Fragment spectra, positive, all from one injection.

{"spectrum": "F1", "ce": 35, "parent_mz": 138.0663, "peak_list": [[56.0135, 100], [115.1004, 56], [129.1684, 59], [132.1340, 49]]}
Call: Ion formula C6H8N3O+; adduct and structure open. Much of the strong signal is not assigned to this ion. Observed at 1311 s.

{"spectrum": "F2", "ce": 35, "parent_mz": 250.2013, "peak_list": [[57.0339, 100, "C3H5O+"], [57.0854, 8], [59.0495, 46, "C3H7O+"], [81.0702, 9, "C6H9+"], [87.1156, 8], [114.8930, 9], [157.1229, 13, "C9H17O2+"], [179.9995, 8], [222.2386, 7]]}
Call: Likely formula C12H24O4 ([M+NH4]+, ion C12H28NO4+). Observed at 1311 s.
Structure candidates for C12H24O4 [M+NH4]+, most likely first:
C=CCOCC(C)OCC(C)OCC(C)O 0.25
2-[2-(2-prop-2-enoxypropoxy)propoxy]propan-1-ol, C=CCOC(C)COC(C)COC(C)CO 0.10
none of these 0.65

{"spectrum": "F3", "ce": 35, "parent_mz": 393.2861, "peak_list": [[63.9435, 4], [112.8963, 32], [130.1331, 4], [136.9801, 4], [140.9303, 4], [193.9229, 4], [302.1869, 7], [314.1765, 4], [376.2612, 100, "C21H34N3O3+"], [376.2879, 5], [384.6790, 5]]}
Call: Tentative composition C21H37N4O3+. This scan alone may not settle the call. Observed at 1311 s.

{"spectrum": "F4", "ce": 35, "parent_mz": 171.1492, "charge_state": "1+", "peak_list": [[55.0546, 22, "C4H7+"], [72.0448, 100, "C3H6NO+"], [83.0859, 20, "C6H11+"], [89.0713, 40, "C3H9N2O+"], [112.8961, 44], [171.1499, 40, "precursor"]]}
Call: Tentatively 3-Cyclohexyl-1,1-dimethylurea, CN(C)C(=O)NC1CCCCC1 (C9H18N2O, [M+H]+). Observed at 1311 s.
Structure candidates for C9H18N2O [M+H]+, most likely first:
3-Cyclohexyl-1,1-dimethylurea, CN(C)C(=O)NC1CCCCC1 0.60
N,N,4,4,6-pentamethyl-5,6-dihydro-1,3-oxazin-2-amine, CC1CC(C)(C)N=C(N(C)C)O1 0.05
none of these 0.35

{"spectrum": "F5", "ce": 35, "parent_mz": 184.1445, "charge_state": "1+", "peak_list": [[64.9298, 13], [84.0812, 91, "C5H10N+"], [96.0813, 54, "C6H10N+"], [110.1130, 13], [121.8697, 13], [123.0898, 12], [125.1079, 100, "C7H13N2+"]]}
Call: Tentative composition C9H18N3O+. Observed at 1312 s.

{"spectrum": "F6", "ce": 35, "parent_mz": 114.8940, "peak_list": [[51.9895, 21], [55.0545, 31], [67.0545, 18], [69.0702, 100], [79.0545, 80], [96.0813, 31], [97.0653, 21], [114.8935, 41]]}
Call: No confident match or formula. Observed at 1312 s.

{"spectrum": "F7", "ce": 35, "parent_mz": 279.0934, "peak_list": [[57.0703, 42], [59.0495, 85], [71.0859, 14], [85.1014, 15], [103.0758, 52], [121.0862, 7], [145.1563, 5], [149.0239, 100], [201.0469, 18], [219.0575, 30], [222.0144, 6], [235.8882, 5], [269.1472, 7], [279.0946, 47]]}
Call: Tentative composition C18H16OP+. The spectrum may be mixed. Observed at 1312 s.

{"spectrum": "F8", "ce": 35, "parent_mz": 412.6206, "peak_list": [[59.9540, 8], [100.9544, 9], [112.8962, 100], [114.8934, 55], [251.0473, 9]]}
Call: Likely inorganic or metal-containing ion. This scan alone may not settle the call. Observed at 1312 s.

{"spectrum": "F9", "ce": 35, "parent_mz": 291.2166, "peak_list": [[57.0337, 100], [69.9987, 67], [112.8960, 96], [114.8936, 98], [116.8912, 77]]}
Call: Tentative composition C15H31O5+. This scan alone may not settle the call. Much of the strong signal is not assigned to this ion. Observed at 1312 s.

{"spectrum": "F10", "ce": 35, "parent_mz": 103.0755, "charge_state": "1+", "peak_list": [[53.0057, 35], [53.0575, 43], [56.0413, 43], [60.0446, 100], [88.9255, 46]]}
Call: Likely formula C5H10O2 ([M+H]+, ion C5H11O2+). Much of the strong signal is not assigned to this ion. Observed at 1312 s.

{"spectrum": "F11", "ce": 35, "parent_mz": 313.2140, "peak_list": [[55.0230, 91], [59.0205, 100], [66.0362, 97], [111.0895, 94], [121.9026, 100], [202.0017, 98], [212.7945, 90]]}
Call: Ion formula C16H34KO3+; adduct and structure open. This ion alone may not settle the call. Much of the strong signal is not assigned to this ion. Observed at 1313 s.

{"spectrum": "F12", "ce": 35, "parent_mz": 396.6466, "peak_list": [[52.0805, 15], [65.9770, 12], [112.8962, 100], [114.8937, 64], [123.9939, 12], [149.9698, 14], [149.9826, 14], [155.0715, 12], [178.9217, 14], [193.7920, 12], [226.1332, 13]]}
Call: Likely inorganic or metal-containing ion. Observed at 1313 s.

{"spectrum": "F13", "ce": 35, "parent_mz": 261.2425, "peak_list": [[51.8989, 5], [57.0702, 31, "C4H9+"], [59.0495, 95, "C3H7O+"], [71.0858, 22, "C5H11+"], [85.1015, 19, "C6H13+"], [103.0758, 42, "C5H11O2+"], [112.8962, 100], [173.8482, 5], [220.7493, 5], [226.9902, 5]]}
Call: Likely formula C15H32O3 ([M+H]+, ion C15H33O3+). Observed at 1314 s.
Structure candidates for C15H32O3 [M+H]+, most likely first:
1-[2-(2-methoxyethoxy)ethoxy]decane, CCCCCCCCCCOCCOCCOC 0.45
none of these 0.55

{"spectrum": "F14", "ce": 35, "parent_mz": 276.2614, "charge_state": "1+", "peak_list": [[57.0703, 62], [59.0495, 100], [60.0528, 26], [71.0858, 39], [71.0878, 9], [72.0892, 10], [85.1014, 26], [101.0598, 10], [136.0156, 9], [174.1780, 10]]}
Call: Likely formula C16H34O3 ([M+H]+, ion C16H35O3+). The selected precursor is its M+1 isotope peak. Observed at 1314 s.

{"spectrum": "F15", "ce": 35, "parent_mz": 278.2690, "charge_state": "1+", "peak_list": [[54.9355, 3], [57.0703, 36, "C4H9+"], [59.0495, 100, "C3H7O+"], [71.0860, 31, "C5H11+"], [85.1016, 26, "C6H13+"], [101.9562, 3], [103.0759, 63, "C5H11O2+"], [109.9700, 3], [112.9605, 3], [121.0864, 15, "C5H13O3+"], [166.8059, 4], [167.0082, 4], [187.0729, 3], [219.0577, 9]]}
Call: Tentatively 1-[2-(2-methoxyethoxy)ethoxy]decane, CCCCCCCCCCOCCOCCOC or a related isomer (C15H32O3, [M+NH4]+). Likely class: Organooxygen compounds. Observed at 1314 s.
Structure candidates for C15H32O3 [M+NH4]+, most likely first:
1-[2-(2-methoxyethoxy)ethoxy]decane, CCCCCCCCCCOCCOCCOC 0.52
2-(1-decoxypropan-2-yloxy)ethanol, CCCCCCCCCCOCC(C)OCCO 0.04
none of these 0.44

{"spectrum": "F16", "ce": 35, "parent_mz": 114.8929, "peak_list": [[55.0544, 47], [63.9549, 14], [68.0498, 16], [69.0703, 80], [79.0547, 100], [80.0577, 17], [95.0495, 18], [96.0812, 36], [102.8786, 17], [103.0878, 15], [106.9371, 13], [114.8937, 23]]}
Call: Not annotated. Observed at 1314 s.

{"spectrum": "F17", "ce": 35, "parent_mz": 251.1853, "charge_state": "1+", "peak_list": [[53.0494, 5], [57.0338, 18, "C3H5O+"], [59.0495, 100, "C3H7O+"], [93.0843, 7], [114.8938, 8], [117.0916, 7, "C6H13O2+"], [151.8834, 5], [192.9340, 6]]}
Call: Tentatively Tetrapropylene glycol, CC(O)COC(C)COC(C)COC(C)CO or a related isomer (C12H26O5, [M+H]+). Observed at 1314 s.
Structure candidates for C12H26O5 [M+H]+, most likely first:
Tetrapropylene glycol, CC(O)COC(C)COC(C)COC(C)CO 0.32
CC(O)COCC(C)OC(C)COCC(C)O 0.07
1-[2-[2-(2-hydroxypropoxy)propoxy]propoxy]propan-2-ol, CC(O)COCC(C)OCC(C)OCC(C)O 0.06
3-[3-[3-(3-hydroxypropoxy)propoxy]propoxy]propan-1-ol, OCCCOCCCOCCCOCCCO 0.04
none of these 0.51

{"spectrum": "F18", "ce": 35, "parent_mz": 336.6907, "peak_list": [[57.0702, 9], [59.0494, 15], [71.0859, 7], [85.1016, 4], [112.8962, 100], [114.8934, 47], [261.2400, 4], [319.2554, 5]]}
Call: Likely inorganic or metal-containing ion. Observed at 1314 s.

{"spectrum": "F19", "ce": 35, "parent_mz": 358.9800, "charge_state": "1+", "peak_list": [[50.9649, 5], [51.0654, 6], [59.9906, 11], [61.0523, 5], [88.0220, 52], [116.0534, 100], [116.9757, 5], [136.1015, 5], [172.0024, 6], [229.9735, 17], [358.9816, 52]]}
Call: Reads as aluminium adduct ion (AlC15H8O7S+). Observed at 1315 s.

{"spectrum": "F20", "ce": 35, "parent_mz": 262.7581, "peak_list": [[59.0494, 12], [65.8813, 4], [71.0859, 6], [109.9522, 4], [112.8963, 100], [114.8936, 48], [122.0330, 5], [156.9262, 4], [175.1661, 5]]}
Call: Not annotated. Observed at 1315 s.

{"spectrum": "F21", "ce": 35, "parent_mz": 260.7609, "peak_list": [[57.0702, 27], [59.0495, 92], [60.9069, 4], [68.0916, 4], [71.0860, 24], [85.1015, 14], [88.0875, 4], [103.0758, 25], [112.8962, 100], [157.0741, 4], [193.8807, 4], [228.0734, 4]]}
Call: Not annotated. The spectrum may be mixed. Observed at 1315 s.

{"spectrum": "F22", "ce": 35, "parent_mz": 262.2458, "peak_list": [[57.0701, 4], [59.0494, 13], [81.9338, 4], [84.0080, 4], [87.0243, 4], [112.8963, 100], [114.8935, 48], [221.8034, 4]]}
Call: Ion formula C15H33O3+; adduct and structure open. The selected precursor is its M+1 isotope peak. The spectrum may be mixed. Observed at 1315 s.

{"spectrum": "F23", "ce": 35, "parent_mz": 143.1180, "charge_state": "1+", "peak_list": [[71.0607, 19, "C3H7N2+"], [84.0811, 24, "C5H10N+"], [99.9623, 17], [125.1076, 38, "C7H13N2+"], [130.0559, 15], [143.1183, 100, "precursor"]]}
Call: Likely formula C7H14N2O ([M+H]+, ion C7H15N2O+). Observed at 1315 s.

{"spectrum": "F24", "ce": 35, "parent_mz": 250.2013, "peak_list": [[57.0339, 100, "C3H5O+"], [59.0495, 32, "C3H7O+"], [115.0760, 13, "C6H11O2+"], [157.1227, 15, "C9H17O2+"], [176.8759, 7]]}
Call: Tentative composition C12H28NO4+. Observed at 1315 s.
Structure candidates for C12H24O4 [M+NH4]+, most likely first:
C=CCOCC(C)OCC(C)OCC(C)O 0.31
2-[2-(2-prop-2-enoxypropoxy)propoxy]propan-1-ol, C=CCOC(C)COC(C)COC(C)CO 0.05
none of these 0.64

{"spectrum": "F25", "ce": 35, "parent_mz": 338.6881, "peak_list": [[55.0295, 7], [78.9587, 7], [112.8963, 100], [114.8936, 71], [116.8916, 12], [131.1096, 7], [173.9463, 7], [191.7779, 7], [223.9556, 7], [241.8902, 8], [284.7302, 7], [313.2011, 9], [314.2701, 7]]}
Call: Likely inorganic or metal-containing ion. This scan alone may not settle the call. Observed at 1316 s.

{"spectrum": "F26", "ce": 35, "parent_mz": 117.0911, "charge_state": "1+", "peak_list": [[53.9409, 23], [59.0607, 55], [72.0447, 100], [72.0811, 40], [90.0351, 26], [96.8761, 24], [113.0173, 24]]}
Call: Tentative composition C6H13O2+. May be an in-source fragment. Much of the strong signal is not assigned to this ion. Observed at 1316 s.

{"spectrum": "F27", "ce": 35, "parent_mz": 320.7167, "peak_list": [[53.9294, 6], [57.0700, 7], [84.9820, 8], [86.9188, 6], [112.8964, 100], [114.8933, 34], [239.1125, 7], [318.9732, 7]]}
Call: Likely inorganic or metal-containing ion. Observed at 1316 s.

{"spectrum": "F28", "ce": 35, "parent_mz": 171.1492, "charge_state": "1+", "peak_list": [[55.0545, 36, "C4H7+"], [72.0448, 100, "C3H6NO+"], [81.0210, 19], [83.0859, 18, "C6H11+"], [89.0714, 39, "C3H9N2O+"], [112.8962, 38], [171.1499, 34, "precursor"]]}
Call: Tentatively 3-Cyclohexyl-1,1-dimethylurea, CN(C)C(=O)NC1CCCCC1 (C9H18N2O, [M+H]+). Observed at 1316 s.
Structure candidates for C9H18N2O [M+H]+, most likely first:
3-Cyclohexyl-1,1-dimethylurea, CN(C)C(=O)NC1CCCCC1 0.60
N,N,4,4,6-pentamethyl-5,6-dihydro-1,3-oxazin-2-amine, CC1CC(C)(C)N=C(N(C)C)O1 0.05
none of these 0.35

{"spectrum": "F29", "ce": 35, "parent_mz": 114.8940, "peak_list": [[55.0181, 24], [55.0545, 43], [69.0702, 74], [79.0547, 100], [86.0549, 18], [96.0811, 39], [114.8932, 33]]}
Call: No annotation. Observed at 1317 s.

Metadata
Sample origin: Vibrio cholerae
Instrument: Thermo Fusion Orbitrap
Study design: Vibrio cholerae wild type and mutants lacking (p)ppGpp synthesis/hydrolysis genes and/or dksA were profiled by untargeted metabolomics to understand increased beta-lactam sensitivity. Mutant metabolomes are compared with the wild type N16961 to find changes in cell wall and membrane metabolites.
Material: bacterial cells
Method: hilic pos
Strain: N16961 background
Run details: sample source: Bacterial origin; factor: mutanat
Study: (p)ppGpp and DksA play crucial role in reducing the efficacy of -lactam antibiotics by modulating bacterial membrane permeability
